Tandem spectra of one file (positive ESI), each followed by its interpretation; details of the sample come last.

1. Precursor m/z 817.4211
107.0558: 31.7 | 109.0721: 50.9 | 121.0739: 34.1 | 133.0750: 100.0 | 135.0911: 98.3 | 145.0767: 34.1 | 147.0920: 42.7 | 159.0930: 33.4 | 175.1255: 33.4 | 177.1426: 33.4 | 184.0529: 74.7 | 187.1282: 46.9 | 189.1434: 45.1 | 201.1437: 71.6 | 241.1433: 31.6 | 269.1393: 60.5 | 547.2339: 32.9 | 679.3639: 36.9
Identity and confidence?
Low-mass fragments fit 147.0920 C9H11N2+. It comes off at 5.9 min.

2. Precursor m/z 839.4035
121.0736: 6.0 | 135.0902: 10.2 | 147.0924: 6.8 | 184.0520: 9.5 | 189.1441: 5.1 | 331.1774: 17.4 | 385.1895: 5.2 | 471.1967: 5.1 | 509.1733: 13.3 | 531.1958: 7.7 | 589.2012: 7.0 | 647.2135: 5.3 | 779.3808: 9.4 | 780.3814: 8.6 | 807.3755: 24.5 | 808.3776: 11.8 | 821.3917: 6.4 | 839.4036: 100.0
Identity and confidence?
Losses from the precursor: H2O to 821.3917, CH4O to 807.3755, C2H4O2 to 779.3808. It comes off at 6.0 min.

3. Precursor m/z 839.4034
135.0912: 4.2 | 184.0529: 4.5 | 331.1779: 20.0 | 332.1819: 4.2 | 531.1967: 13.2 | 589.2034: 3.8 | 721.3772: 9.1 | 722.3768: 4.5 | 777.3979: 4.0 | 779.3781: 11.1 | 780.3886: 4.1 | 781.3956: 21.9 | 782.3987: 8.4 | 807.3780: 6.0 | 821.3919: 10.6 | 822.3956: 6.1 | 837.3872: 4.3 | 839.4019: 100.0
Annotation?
Losses from the precursor: H2O to 821.3919, CH4O to 807.3780, C2H4O2 to 779.3781. It comes off at 6.0 min.

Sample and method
Source: Chroogomphus ochraceus
MS platform: impact HD
Study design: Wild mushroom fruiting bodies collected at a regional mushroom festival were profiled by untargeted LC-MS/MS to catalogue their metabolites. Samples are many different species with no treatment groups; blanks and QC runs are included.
Material: mushroom fruiting body tissue
Extract: methanol
Setting: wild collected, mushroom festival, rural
Dataset: Mount Pisgah Mushrooms 2019 Samples
Keywords: Mushrooms, Mount Pisgah
